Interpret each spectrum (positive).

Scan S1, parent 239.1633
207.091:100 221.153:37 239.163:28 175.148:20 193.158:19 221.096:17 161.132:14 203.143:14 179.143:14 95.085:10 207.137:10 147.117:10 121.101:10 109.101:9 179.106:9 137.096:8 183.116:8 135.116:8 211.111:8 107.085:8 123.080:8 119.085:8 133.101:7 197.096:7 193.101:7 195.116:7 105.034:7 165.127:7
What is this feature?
Composition C14H23O3+; not identified further. (p = 0.98). RT 16.7 min.
Fragment ions: 95.085 = C7H11+; 105.034 = C7H5O+; 107.085 = C8H11+; 109.101 = C8H13+; 119.085 = C9H11+; 121.101 = C9H13+; 123.080 = C8H11O+; 133.101 = C10H13+; 135.116 = C10H15+; 137.096 = C9H13O+; 147.117 = C11H15+ (C3H8O3 lost); 161.132 = C12H17+ (C2H6O3 lost); 165.127 = C11H17O+ (C3H6O2 lost); 175.148 = C13H19+ (CH2O2 + H2O lost); 179.106 = C11H15O2+ (C3H8O lost); 179.143 = C12H19O+ (C2H4O2 lost); 193.158 = C13H21O+ (CH2O2 lost); 203.143 = C14H19O+ (2 H2O lost); 207.137 = C13H19O2+ (CH4O lost); 221.153 = C14H21O2+ (H2O lost); 239.163 = C14H23O3+ precursor

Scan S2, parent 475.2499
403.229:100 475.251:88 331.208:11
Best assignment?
C21H40NaO10+; most likely C21H40O10 as [M+Na]+. No structure assigned. Likely class: Carboxylic acids and derivatives. (p = 0.84). RT 16.7 min.
Fragment ions: 331.208 = C15H32NaO6+; 403.229 = C18H36NaO8+ (C3H4O2 lost); 475.251 = C21H40NaO10+ precursor

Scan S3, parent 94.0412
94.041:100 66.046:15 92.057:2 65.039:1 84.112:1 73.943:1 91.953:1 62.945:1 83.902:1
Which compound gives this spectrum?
Precursor loses CO to 66.046. By mass alone: 65.039 C5H5+. No confident formula. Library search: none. RT 16.7 min.

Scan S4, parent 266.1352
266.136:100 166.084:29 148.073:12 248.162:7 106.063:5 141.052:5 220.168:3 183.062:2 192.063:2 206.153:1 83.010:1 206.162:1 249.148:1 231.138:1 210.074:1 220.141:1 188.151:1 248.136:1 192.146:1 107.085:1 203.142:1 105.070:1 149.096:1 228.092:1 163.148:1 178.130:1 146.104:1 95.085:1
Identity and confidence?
[M+Na]+ of C12H21NO4; a weak lead is Icaridin acid, CCC(C)OC(=O)N1CCCCC1CC(=O)O or something close to it. (p = 0.58). RT 16.7 min.
Fragment ions: 83.010 = C2H4NaO2+; 106.063 = C5H9NNa+; 141.052 = C5H10NaO3+; 148.073 = C7H11NNaO+; 166.084 = C7H13NNaO2+; 183.062 = C7H12NaO4+ (C5H9N lost); 192.063 = C8H11NNaO3+ (C4H10O lost); 266.136 = C12H21NNaO4+ precursor

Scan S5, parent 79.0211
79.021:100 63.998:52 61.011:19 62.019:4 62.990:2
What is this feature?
[M+H]+ of C2H6OS: Dimethyl sulfoxide, C[S+](C)[O-]. (p = 0.90). RT 16.7 min.
Fragment ions: 61.011 = C2H5S+ (H2O lost); 79.021 = C2H7OS+ precursor
Candidates for C2H6OS [M+H]+, with the chance of each: Dimethyl sulfoxide, C[S+](C)[O-]: 0.90; other: 0.10

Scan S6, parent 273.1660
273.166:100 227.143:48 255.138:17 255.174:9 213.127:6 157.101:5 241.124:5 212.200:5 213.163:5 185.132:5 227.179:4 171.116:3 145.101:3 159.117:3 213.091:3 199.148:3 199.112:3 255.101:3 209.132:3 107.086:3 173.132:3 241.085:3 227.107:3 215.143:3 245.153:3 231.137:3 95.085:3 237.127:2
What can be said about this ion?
By mass alone: 173.132 C13H17+, 171.116 C13H15+, 159.117 C12H15+, 157.101 C12H13+, 145.101 C11H13+, 107.086 C8H11+, 95.085 C7H11+. No confident formula. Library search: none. RT 16.7 min.

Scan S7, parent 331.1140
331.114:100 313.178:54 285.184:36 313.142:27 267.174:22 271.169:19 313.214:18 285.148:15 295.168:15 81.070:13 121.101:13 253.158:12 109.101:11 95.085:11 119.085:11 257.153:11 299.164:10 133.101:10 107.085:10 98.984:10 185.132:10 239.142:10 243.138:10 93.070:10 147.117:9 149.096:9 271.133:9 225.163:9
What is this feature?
Tentative composition C16H20NaO6+. Another ion of the same compound would help confirm this. RT 16.7 min.

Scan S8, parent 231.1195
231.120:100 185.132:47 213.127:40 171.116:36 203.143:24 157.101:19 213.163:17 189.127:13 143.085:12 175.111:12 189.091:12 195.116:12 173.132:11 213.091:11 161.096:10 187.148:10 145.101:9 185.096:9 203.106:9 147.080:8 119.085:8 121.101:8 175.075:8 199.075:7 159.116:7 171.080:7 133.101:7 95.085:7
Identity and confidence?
By mass alone: 173.132 C13H17+, 171.116 C13H15+, 159.116 C12H15+, 157.101 C12H13+, 145.101 C11H13+, 143.085 C11H11+, 133.101 C10H13+, 121.101 C9H13+, 119.085 C9H11+, 95.085 C7H11+. No confident formula. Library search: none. RT 16.8 min.

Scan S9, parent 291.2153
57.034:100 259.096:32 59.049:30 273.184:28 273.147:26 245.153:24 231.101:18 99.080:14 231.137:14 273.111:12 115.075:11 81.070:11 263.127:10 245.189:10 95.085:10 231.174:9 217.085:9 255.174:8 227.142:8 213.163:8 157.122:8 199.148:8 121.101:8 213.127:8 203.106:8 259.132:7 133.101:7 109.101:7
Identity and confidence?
Tentative composition C15H31O5+. RT 16.8 min.

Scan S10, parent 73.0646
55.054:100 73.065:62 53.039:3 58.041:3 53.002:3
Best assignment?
C4H9O+; most likely C4H8O as [M+H]+. No structure assigned. Likely class: Organooxygen compounds. (p = 0.95). RT 16.8 min.
Fragment ions: 55.054 = C4H7+ (H2O lost); 73.065 = C4H9O+ precursor
Candidates for C4H8O [M+H]+, with the chance of each: Butanone, CCC(C)=O: 0.47; 2-methylpropanal, CC(C)C=O: 0.11; other: 0.42

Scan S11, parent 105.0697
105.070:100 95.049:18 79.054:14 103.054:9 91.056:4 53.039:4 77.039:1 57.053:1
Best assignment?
Composition C8H9+; not identified further. RT 16.8 min.

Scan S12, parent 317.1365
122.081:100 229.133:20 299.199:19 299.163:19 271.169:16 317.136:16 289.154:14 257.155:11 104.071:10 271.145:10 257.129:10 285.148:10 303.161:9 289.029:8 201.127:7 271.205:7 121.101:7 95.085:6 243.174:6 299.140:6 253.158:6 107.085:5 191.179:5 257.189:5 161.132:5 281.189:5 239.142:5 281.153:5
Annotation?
Tentative composition C18H21O5+. The call may need more than this one scan. Much of the strong signal is not assigned to this ion. RT 16.8 min.

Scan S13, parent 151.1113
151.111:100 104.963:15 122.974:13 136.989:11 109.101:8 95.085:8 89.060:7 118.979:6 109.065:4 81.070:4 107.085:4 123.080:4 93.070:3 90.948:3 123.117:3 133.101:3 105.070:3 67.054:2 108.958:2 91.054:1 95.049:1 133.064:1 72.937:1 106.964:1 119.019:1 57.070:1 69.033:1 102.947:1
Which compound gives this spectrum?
Tentative composition C10H15O+. RT 16.8 min.

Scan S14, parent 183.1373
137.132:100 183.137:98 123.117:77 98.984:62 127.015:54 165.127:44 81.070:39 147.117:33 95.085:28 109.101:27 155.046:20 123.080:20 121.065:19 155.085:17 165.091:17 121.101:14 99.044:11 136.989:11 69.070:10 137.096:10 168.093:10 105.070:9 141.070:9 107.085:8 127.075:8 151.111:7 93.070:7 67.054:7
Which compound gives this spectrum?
C11H19O2+; most likely C11H18O2 as [M+H]+. No structure assigned. (p = 0.81). RT 16.8 min.
Fragment ions: 67.054 = C5H7+; 69.070 = C5H9+; 81.070 = C6H9+; 93.070 = C7H9+ (C4H10O2 lost); 95.085 = C7H11+ (C4H8O2 lost); 99.044 = C5H7O2+ (C6H12 lost); 105.070 = C8H9+ (C3H10O2 lost); 107.085 = C8H11+ (C3H8O2 lost); 109.101 = C8H13+ (C3H6O2 lost); 121.065 = C8H9O+ (C3H10O lost); 121.101 = C9H13+ (C2H6O2 lost); 123.080 = C8H11O+ (C3H8O lost); 123.117 = C9H15+ (C2H4O2 lost); 127.075 = C7H11O2+ (C4H8 lost); 137.096 = C9H13O+ (C2H6O lost); 137.132 = C10H17+ (CH2O2 lost); 147.117 = C11H15+ (2 H2O lost); 151.111 = C10H15O+ (CH4O lost); 165.127 = C11H17O+ (H2O lost); 183.137 = C11H19O2+ precursor
Candidates for C11H18O2 [M+H]+, with the chance of each: 6-(3-hexenyl)tetrahydro-2H-pyran-2-one, CCC=CCCC1CCCC(=O)O1: 0.15; 4-Hydroxy-4-methyl-7-decenoic acid gamma-lactone, CCC=CCCC1(C)CCC(=O)O1: 0.06; other: 0.79

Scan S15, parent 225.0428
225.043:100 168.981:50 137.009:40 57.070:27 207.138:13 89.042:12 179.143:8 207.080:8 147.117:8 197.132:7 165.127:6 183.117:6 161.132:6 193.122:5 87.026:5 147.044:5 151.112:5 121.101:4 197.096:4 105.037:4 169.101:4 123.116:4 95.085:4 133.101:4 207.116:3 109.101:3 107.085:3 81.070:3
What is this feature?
Tentative composition C8H17OS3+. (p = 0.51). RT 16.9 min.
Fragment ions: 57.070 = C4H9+; 81.070 = C6H9+; 87.026 = C4H7S+; 89.042 = C4H9S+; 95.085 = C7H11+; 105.037 = C4H9OS+; 107.085 = C8H11+; 109.101 = C8H13+; 137.009 = C4H9OS2+ (C4H8S lost); 168.981 = C4H9OS3+ (C4H8 lost); 225.043 = C8H17OS3+ precursor
Candidates for C8H16OS3 [M+H]+, with the chance of each: CC1(C)CS(=O)CC(C)(C)SS1 (in silico): 0.07; Foetisulfide A, CCC(C)SSCC=C[S+](C)[O-]: 0.05; other: 0.88

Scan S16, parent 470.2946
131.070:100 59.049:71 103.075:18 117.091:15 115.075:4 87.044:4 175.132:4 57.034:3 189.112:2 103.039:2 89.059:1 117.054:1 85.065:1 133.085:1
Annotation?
C21H44NO10+; most likely C21H40O10 as [M+NH4]+. No structure assigned. (p = 0.82). RT 16.9 min.
Fragment ions: 59.049 = C3H7O+; 103.075 = C5H11O2+; 115.075 = C6H11O2+; 117.091 = C6H13O2+; 131.070 = C6H11O3+

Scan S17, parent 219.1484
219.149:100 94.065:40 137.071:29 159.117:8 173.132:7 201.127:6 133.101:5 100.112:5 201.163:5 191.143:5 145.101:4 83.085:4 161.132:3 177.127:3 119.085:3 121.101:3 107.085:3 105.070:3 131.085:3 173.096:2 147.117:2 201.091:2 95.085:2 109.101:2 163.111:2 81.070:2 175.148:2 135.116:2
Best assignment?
[M+H]+ of C13H18N2O, probably 1-cyclohexyl-3-phenylurea, O=C(Nc1ccccc1)NC1CCCCC1. (p = 0.77). RT 16.9 min.
Fragment ions: 81.070 = C6H9+; 83.085 = C6H11+; 94.065 = C6H8N+; 95.085 = C7H11+; 100.112 = C6H14N+; 105.070 = C8H9+; 107.085 = C8H11+; 109.101 = C8H13+; 119.085 = C9H11+; 121.101 = C9H13+ (C4H6N2O lost); 131.085 = C10H11+ (C3H8N2O lost); 133.101 = C10H13+ (C3H6N2O lost); 135.116 = C10H15+ (C3H4N2O lost); 137.071 = C7H9N2O+ (C6H10 lost); 145.101 = C11H13+ (C2H6N2O lost); 147.117 = C11H15+ (C2H4N2O lost); 159.117 = C12H15+ (CH4N2O lost); 161.132 = C12H17+ (CH2N2O lost); 163.111 = C11H15O+ (C2H4N2 lost); 173.096 = C12H13O+ (CH6N2 lost); 177.127 = C12H17O+ (CH2N2 lost); 219.149 = C13H19N2O+ precursor
Candidates for C13H18N2O [M+H]+, with the chance of each: 1-cyclohexyl-3-phenylurea, O=C(Nc1ccccc1)NC1CCCCC1: 0.77; other: 0.23

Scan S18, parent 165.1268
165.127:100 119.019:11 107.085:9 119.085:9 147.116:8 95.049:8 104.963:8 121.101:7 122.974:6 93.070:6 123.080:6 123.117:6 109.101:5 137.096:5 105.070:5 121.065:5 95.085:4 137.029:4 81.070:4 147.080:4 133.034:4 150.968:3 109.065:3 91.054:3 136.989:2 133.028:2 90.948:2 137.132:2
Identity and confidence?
Composition C11H17O+; not identified further. (p = 1.00). RT 16.9 min.
Fragment ions: 81.070 = C6H9+ (C5H8O lost); 91.054 = C7H7+ (C4H10O lost); 93.070 = C7H9+ (C4H8O lost); 95.049 = C6H7O+ (C5H10 lost); 95.085 = C7H11+ (C4H6O lost); 105.070 = C8H9+ (C3H8O lost); 107.085 = C8H11+ (C3H6O lost); 109.065 = C7H9O+ (C4H8 lost); 109.101 = C8H13+ (C3H4O lost); 119.085 = C9H11+ (C2H6O lost); 121.065 = C8H9O+ (C3H8 lost); 121.101 = C9H13+ (C2H4O lost); 123.080 = C8H11O+ (C3H6 lost); 123.117 = C9H15+ (C2H2O lost); 137.096 = C9H13O+ (C2H4 lost); 137.132 = C10H17+ (CO lost); 147.116 = C11H15+ (H2O lost); 165.127 = C11H17O+ precursor

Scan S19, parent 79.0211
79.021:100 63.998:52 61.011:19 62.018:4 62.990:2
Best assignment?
[M+H]+ of C2H6OS: Dimethyl sulfoxide, C[S+](C)[O-]. (p = 0.90). RT 16.9 min.
Fragment ions: 61.011 = C2H5S+ (H2O lost); 79.021 = C2H7OS+ precursor
Candidates for C2H6OS [M+H]+, with the chance of each: Dimethyl sulfoxide, C[S+](C)[O-]: 0.90; other: 0.10

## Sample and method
Acquired on: Q Exactive HF
Run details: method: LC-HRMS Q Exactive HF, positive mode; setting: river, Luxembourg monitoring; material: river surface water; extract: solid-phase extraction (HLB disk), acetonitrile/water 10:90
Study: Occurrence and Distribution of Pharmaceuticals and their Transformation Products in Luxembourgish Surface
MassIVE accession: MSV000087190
